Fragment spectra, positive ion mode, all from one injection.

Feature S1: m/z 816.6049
355.2626 100 C24H35O2+
356.2665 28
373.2736 22 C27H35N+•
374.2765 7
709.5230 9
727.5314 22 C44H73NO7+•
728.5340 12 C48H72O5+•
745.5410 20 C44H75NO8+•
746.5455 8
763.5529 12 C44H77NO9+•
Assignment: Ion formula probably C48H82NO9+. Estimated probability 0.72. Retention 7.4 min.

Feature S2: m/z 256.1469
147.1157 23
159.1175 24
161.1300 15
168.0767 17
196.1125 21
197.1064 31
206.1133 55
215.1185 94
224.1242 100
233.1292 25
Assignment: Low-mass fragments fit 147.1157 C11H15+. Retention 5.5 min.

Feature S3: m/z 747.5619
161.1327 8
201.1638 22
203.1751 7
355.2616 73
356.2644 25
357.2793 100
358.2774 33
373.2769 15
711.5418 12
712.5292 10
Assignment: Ion formula probably C48H75O6+. Another ion of the same compound would help confirm this. Retention 8.2 min.

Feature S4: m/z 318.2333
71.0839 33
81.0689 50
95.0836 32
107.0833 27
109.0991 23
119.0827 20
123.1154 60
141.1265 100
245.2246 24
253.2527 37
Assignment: Low-mass fragments fit 81.0689 C6H9+. Retention 7.3 min.

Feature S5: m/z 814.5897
353.2486 23 C17H37O7+
355.2679 18
371.2582 29 C27H33N+•
373.2823 10
726.5179 10
743.5244 100 C44H73NO8+•
744.5320 48 C44H74NO8+
745.5326 15
761.5320 34 C48H73O7+
762.5381 30 C48H74O7+•
Assignment: Ion formula probably C48H80NO9+. Another ion of the same compound would help confirm this. Estimated probability 0.67. Retention 7.0 min.

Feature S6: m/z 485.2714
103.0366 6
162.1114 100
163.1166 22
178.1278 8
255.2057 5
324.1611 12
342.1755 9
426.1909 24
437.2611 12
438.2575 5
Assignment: Neutral losses: CH4S to 437.2611, C3H9N to 426.1909. Retention 5.4 min.

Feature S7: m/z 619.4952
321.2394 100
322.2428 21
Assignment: Ion formula probably C36H68NaO6+. Estimated probability 0.82. Retention 7.3 min.

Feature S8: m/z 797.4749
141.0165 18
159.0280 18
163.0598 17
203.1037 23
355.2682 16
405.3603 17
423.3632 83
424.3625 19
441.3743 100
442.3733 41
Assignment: The ion is C42H69O14+. This scan alone may not settle the call. Retention 5.4 min.

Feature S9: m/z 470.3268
143.0655 6
188.0697 32 C11H10NO2+
293.1763 6
323.2568 16 C20H35O3+
324.2573 6
345.2374 8 C20H34NaO3+
357.2340 6
383.2363 6
447.2491 7
470.3237 100 precursor
Assignment: Ion C27H45NNaO4+, likely [M+Na]+ of C27H45NO4; structure open. This scan alone may not settle the call. Estimated probability 0.90. Retention 7.3 min.

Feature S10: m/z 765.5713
337.2517 15 C24H33O+
339.2671 5 C24H35O+
355.2622 67 C24H35O2+
356.2658 16
357.2782 100 C24H37O2+
358.2822 30
373.2730 77 C24H37O3+
374.2776 19
391.2835 32 C24H39O4+
392.2871 11
Assignment: Ion formula probably C48H77O7+. Estimated probability 0.76. Retention 5.6 min.

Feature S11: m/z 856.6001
337.2529 11
412.2842 100 C26H38NO3+
413.2883 35
430.2950 14
766.5452 13 C43H76NO10+
784.5468 22 C50H74NO6+
785.5603 10
802.5704 12
820.5702 13 C50H78NO8+
838.5869 12
Assignment: Tentatively CC(CCC(=O)OC1CCC2(C)C(C1)CC(O)C1C2CC(O)C2(C)C(C(C)CCC(=O)NCC(=O)O)CCC12)C1CCC2C3C(O)CC4CC(O)CCC4(C)C3CC(O)C12C or a related isomer (C50H81NO10, [M+H]+). Class: Steroids and steroid derivatives. Estimated probability 0.51. Retention 6.8 min.
Ranked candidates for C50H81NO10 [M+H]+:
CC(CCC(=O)OC1CCC2(C)C(C1)CC(O)C1C2CC(O)C2(C)C(C(C)CCC(=O)NCC(=O)O)CCC12)C1CCC2C3C(O)CC4CC(O)CCC4(C)C3CC(O)C12C, p=0.31
CC(CCC(=O)NCC(=O)OC1CCC2(C)C(C1)CC(O)C1C2CC(O)C2(C)C(C(C)CCC(=O)O)CCC12)C1CCC2C3C(O)CC4CC(O)CCC4(C)C3CC(O)C12C, p=0.27
other, p=0.42

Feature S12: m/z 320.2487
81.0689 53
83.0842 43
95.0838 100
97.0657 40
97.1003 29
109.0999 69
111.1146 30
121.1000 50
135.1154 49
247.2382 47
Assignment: Low-mass fragments fit 109.0999 C8H13+, 97.1003 C7H13+, 83.0842 C6H11+, 81.0689 C6H9+. Retention 7.2 min.

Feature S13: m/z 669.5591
345.2380 23
346.2714 100 C22H36NO2+
347.2744 22
Assignment: Ion formula probably C40H74N2NaO4+. Estimated probability 0.88. Retention 7.2 min.

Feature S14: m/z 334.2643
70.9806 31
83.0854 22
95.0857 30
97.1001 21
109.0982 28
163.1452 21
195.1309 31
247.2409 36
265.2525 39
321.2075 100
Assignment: Low-mass fragments fit 97.1001 C7H13+, 95.0857 C7H11+, 83.0854 C6H11+. Retention 8.1 min.

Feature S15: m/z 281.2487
71.0844 45 C5H11+
79.0535 43 C6H7+
81.0687 100 C6H9+
91.0530 26 C7H7+
93.0686 32 C7H9+
95.0837 72
105.0680 22
109.1001 22 C8H13+
119.0842 22 C9H11+
123.1145 23
Assignment: Tentatively the lipid FA 18:1;O (C18H34O3, [M+H-H2O]+). Estimated probability 0.56. Retention 7.3 min.

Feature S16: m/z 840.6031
337.2505 18 C24H33O+
412.2831 100 C26H38NO3+
413.2875 27
414.2965 20 C26H40NO3+
415.3016 13 C23H43O6+
430.2944 15 C26H40NO4+
786.5681 14
804.5862 13
837.5137 33
838.5311 27
Assignment: Ion C50H82NO9+, likely [M+H]+ of C50H81NO9; structure open. Class: Steroids and steroid derivatives. Estimated probability 0.87. Retention 7.5 min.
Ranked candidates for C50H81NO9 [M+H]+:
CC(CCC(=O)OC1CCC2(C)C(C1)CC(O)C1C2CC(O)C2(C)C(C(C)CCC(=O)NCC(=O)O)CCC12)C1CCC2C3C(O)CC4CC(O)CCC4(C)C3CCC12C (in silico), p=0.08
CC(CCC(=O)O)C1CCC2C3C(O)CC4CC(OC(=O)CNC(=O)CCC(C)C5CCC6C7C(O)CC8CC(O)CCC8(C)C7CC(O)C56C)CCC4(C)C3CCC12C (in silico), p=0.04
CC(CCC(=O)NCC(=O)O)C1CCC2C3C(O)CC4CC(OC(=O)CCC(C)C5CCC6C7C(O)CC8CC(O)CCC8(C)C7CC(O)C56C)CCC4(C)C3CCC12C (in silico), p=0.04
other, p=0.84

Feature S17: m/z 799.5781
337.2523 5 C24H33O+
355.2628 100 C24H35O2+
356.2660 29
357.2705 4
373.2731 15 C24H37O3+
709.5190 7 C41H73O9+
727.5300 14
728.5334 8
745.5409 7
746.5438 4
Assignment: Tentatively CC(CCC(=O)OC1CCC2(C)C(C1)CC(O)C1C2CC(O)C2(C)C(C(C)CCC(=O)O)CCC12)C1CCC2C3C(O)CC4CC(O)CCC4(C)C3CC(O)C12C or a related isomer (C48H78O9, [M+H]+). Estimated probability 0.52. Retention 7.4 min.
Ranked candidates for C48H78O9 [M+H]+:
CC(CCC(=O)OC1CCC2(C)C(C1)CC(O)C1C2CC(O)C2(C)C(C(C)CCC(=O)O)CCC12)C1CCC2C3C(O)CC4CC(O)CCC4(C)C3CC(O)C12C, p=0.36
CC(CCC(=O)OC(=O)CCC(C)C1CCC2C3C(O)CC4CC(O)CCC4(C)C3CC(O)C12C)C1CCC2C3C(O)CC4CC(O)CCC4(C)C3CC(O)C12C, p=0.07
other, p=0.57

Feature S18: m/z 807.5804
357.2788 60
358.2824 17
415.2820 100 C26H39O4+
416.2856 28
431.2463 4
433.2920 22
434.2963 6
449.2578 10
787.5198 6
805.5309 9
Assignment: The ion is C48H80NaO8+. This scan alone may not settle the call. Estimated probability 0.94. Retention 5.9 min.

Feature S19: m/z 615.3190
146.0571 8 C7H9NNaO+
202.0832 43 C10H13NNaO2+
203.0859 6
313.1509 100
314.1548 20
325.1522 47
326.1573 6
367.1637 5
490.2304 8
615.3141 23 precursor
Assignment: [M+Na]+ of C33H44N4O6, probably Urobilinogen, CCC1=C(C)C(Cc2[nH]c(Cc3[nH]c(CC4NC(=O)C(C)=C4CC)c(C)c3CCC(=O)O)c(CCC(=O)O)c2C)NC1=O. Class: Tetrapyrroles and derivatives. Estimated probability 0.72. Retention 5.4 min.
Ranked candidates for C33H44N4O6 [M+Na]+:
Urobilinogen, CCC1=C(C)C(Cc2[nH]c(Cc3[nH]c(CC4NC(=O)C(C)=C4CC)c(C)c3CCC(=O)O)c(CCC(=O)O)c2C)NC1=O, p=0.72
CCC1=C(C)C(Cc2[nH]c(Cc3[nH]c(CC4NC(=O)C(CC)=C4C)c(C)c3CCC(=O)O)c(CCC(=O)O)c2C)NC1=O, p=0.08
other, p=0.20

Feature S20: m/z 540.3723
120.0797 59 C8H10N+ phenylalanine immonium
166.0853 100 C9H12NO2+ (piece *NC(Cc1ccccc1)C(=O)O)
175.1476 10 C13H19+
201.1631 10 C15H21+
248.1270 9 C14H18NO3+ (piece *C(C)CCC(=O)NC(Cc1ccccc1)C(=O)O)
321.2578 15
339.2672 27 C24H35O+
340.2725 8
504.3453 28 C33H46NO3+
505.3494 11
Assignment: [M+H]+ of C33H49NO5, probably Phe-DCA, CC(CCC(=O)NC(Cc1ccccc1)C(=O)O)C1CCC2C3CCC4CC(O)CCC4(C)C3CC(O)C12C. Class: Steroids and steroid derivatives. Estimated probability 0.72. Retention 6.2 min.
Ranked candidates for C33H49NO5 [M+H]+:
Phe-DCA, CC(CCC(=O)NC(Cc1ccccc1)C(=O)O)C1CCC2C3CCC4CC(O)CCC4(C)C3CC(O)C12C, p=0.72
Phenylalanine conjugated chenodeoxycholic acid, CC(CCC(=O)NC(Cc1ccccc1)C(=O)O)C1CCC2C3C(O)CC4CC(O)CCC4(C)C3CCC12C, p=0.04
other, p=0.24

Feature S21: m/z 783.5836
337.2522 4 C24H33O+
355.2626 100 C24H35O2+
356.2660 27
357.2755 9 C24H37O2+
373.2730 11 C24H37O3+
Assignment: Tentatively CC(CCC(=O)O)C1CCC2C3C(O)CC4CC(OC(=O)CCC(C)C5CCC6C7C(O)CC8CC(O)CCC8(C)C7CC(O)C56C)CCC4(C)C3CCC12C or a related isomer (C48H78O8, [M+H]+). Estimated probability 0.51. Retention 8.1 min.
Ranked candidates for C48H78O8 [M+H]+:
CC(CCC(=O)O)C1CCC2C3C(O)CC4CC(OC(=O)CCC(C)C5CCC6C7C(O)CC8CC(O)CCC8(C)C7CC(O)C56C)CCC4(C)C3CCC12C, p=0.30
CC(CCC(=O)OC1CCC2(C)C(C1)CC(O)C1C2CC(O)C2(C)C(C(C)CCC(=O)O)CCC12)C1CCC2C3CCC4CC(O)CCC4(C)C3CC(O)C12C, p=0.12
CC(CCC(=O)OC1CCC2(C)C(C1)CC(O)C1C2CC(O)C2(C)C(C(C)CCC(=O)O)CCC12)C1CCC2C3C(O)CC4CC(O)CCC4(C)C3CCC12C, p=0.07
other, p=0.51

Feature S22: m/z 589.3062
180.1004 39 C10H14NO2+
293.2119 10
297.1290 6
299.1398 100 C22H19O+
300.1417 23
301.1440 9
303.1708 24
317.2042 14 C15H29N2O5+
384.8428 6
464.2165 15
Assignment: Tentatively C=CC1=C(C)C(Cc2[nH]c(Cc3[nH]c(C=C4NC(=O)C(C)=C4CC)c(C)c3CCC(=O)O)c(CCC(=O)O)c2C)NC1=O or a related isomer (C33H40N4O6, [M+H]+). Class: Tetrapyrroles and derivatives. Estimated probability 0.51. Retention 6.6 min.

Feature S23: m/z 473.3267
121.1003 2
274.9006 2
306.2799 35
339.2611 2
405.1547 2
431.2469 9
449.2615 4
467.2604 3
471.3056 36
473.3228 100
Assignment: Ion formula probably C27H46NaO5+. This scan alone may not settle the call. Retention 6.1 min.

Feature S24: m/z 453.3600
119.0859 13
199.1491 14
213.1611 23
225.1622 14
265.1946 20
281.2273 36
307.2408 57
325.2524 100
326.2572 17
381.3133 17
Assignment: Not annotated. Retention 5.4 min.

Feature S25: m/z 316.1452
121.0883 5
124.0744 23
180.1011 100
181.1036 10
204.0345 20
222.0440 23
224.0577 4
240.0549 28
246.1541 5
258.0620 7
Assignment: Reads as calcium adduct ion (CaC13H26NO5+). Estimated probability 0.51. Retention 5.4 min.

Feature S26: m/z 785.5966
337.2500 16 C24H33O+
338.2517 7
339.2727 9
355.2603 67 C24H35O2+
356.2627 21
357.2763 100 C24H37O2+
358.2834 25 C24H38O2+•
359.2825 12
373.2729 49 C24H37O3+
374.2754 12
Assignment: Ion formula probably C48H81O8+. Estimated probability 0.58. Retention 6.0 min.

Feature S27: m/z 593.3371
124.0750 8 C7H10NO+
180.1008 100 C10H14NO2+
181.1043 13
303.1692 57 C17H23N2O3+
304.1726 10
343.1653 13
344.1716 10 C22H22N3O+
468.2491 11 C31H34NO3+
Assignment: Tentatively Urobilinogen, CCC1=C(C)C(Cc2[nH]c(Cc3[nH]c(CC4NC(=O)C(C)=C4CC)c(C)c3CCC(=O)O)c(CCC(=O)O)c2C)NC1=O (C33H44N4O6, [M+H]+). Class: Tetrapyrroles and derivatives. Estimated probability 0.69. Retention 5.4 min.
Ranked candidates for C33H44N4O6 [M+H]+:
Urobilinogen, CCC1=C(C)C(Cc2[nH]c(Cc3[nH]c(CC4NC(=O)C(C)=C4CC)c(C)c3CCC(=O)O)c(CCC(=O)O)c2C)NC1=O, p=0.69
CCC1=C(C)C(Cc2[nH]c(Cc3[nH]c(CC4NC(=O)C(CC)=C4C)c(C)c3CCC(=O)O)c(CCC(=O)O)c2C)NC1=O, p=0.06
other, p=0.25

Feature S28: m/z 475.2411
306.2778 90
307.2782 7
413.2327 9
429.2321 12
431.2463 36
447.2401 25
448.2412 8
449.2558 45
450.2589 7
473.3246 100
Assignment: Neutral losses: CO to 447.2401, CO2 to 431.2463. Retention 6.1 min.

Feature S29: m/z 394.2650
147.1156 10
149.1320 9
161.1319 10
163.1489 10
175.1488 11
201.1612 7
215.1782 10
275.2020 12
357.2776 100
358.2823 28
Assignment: Low-mass fragments fit 161.1319 C12H17+, 149.1320 C11H17+, 147.1156 C11H15+. Retention 6.0 min.

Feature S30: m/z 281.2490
69.0684 31 C5H9+
79.0527 42 C6H7+
81.0686 88 C6H9+
91.0533 47 C7H7+
93.0692 34 C7H9+
95.0847 100 C7H11+
105.0685 34 C8H9+
109.0999 50 C8H13+
119.0844 38 C9H11+
133.0993 35 C10H13+
Assignment: Tentatively the lipid FA 18:1;O (C18H34O3, [M+H-H2O]+). Estimated probability 0.56. Retention 6.8 min.

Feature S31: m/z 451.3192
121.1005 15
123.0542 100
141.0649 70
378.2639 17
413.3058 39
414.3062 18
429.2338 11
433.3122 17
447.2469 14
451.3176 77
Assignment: Low-mass fragments fit 141.0649 C6H9N2O2+, 121.1005 C9H13+. Retention 5.5 min.

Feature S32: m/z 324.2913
67.0532 56 C5H7+
69.0683 20
79.0534 31 C6H7+
81.0692 86 C6H9+
83.0839 20 C6H11+
93.0689 32 C7H9+
95.0839 100 C7H11+
107.0839 24 C8H11+
109.0993 43
306.2801 22
Assignment: Ion C20H38NO2+, likely [M+H]+ of C20H37NO2; structure open. Estimated probability 0.96. Retention 7.2 min.

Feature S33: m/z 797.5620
335.2351 17 C24H31O+
353.2469 56 C24H33O2+
354.2527 19
355.2627 53 C24H35O2+
371.2573 42 C24H35O3+
725.5139 21
743.5247 100
744.5282 53 C48H72O6+•
761.5356 25
762.5388 14 C48H74O7+•
Assignment: Ion formula probably C48H77O9+. Estimated probability 0.55. Retention 7.0 min.
Ranked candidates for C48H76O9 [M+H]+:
CC(CCC(=O)OC1CCC2(C)C(C1)CC(O)C1C2CC(O)C2(C)C(C(C)CCC(=O)O)CCC12)C1CCC2C3C(=O)CC4CC(O)CCC4(C)C3CC(O)C12C (in silico), p=0.19
other, p=0.81

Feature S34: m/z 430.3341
103.0530 5 C8H7+
120.0795 100 C8H10N+
121.0816 11
166.0850 24 C9H12NO2+
Assignment: Tentatively the lipid FA 18:1 amide of phenylalanine (C27H43NO3, [M+H]+). Estimated probability 0.53. Retention 8.4 min.

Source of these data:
Source: Homo sapiens
Mass spectrometer: maXis
Preparation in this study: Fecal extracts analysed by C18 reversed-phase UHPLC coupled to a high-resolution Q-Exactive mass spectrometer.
Material: feces
Clinical group: Crohn's disease
Data set: IBD Severity Part 2 Human Samples
Repository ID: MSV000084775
